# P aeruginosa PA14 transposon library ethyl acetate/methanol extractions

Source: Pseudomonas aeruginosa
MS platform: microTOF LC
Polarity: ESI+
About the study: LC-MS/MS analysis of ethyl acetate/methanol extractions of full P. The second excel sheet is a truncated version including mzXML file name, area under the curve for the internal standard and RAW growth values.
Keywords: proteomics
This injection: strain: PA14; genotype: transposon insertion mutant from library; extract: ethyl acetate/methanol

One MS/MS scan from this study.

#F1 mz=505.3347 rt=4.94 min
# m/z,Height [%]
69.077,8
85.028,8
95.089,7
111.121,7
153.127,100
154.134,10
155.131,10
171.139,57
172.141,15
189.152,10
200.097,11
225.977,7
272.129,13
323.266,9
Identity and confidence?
Tentative composition C26H49O9+. This scan alone may not settle the call.
Ranked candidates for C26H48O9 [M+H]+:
  Rha-C10-C10, CCCCCCCC(CC(=O)O)OC(=O)CC(CCCCCCC)OC1OC(C)C(O)C(O)C1O, p=0.23
  CCCCCCCCCCCC(CC(=O)O)OC(=O)CC(CCC)OC1OC(C)C(O)C(O)C1O, p=0.03
  none of these, p=0.74
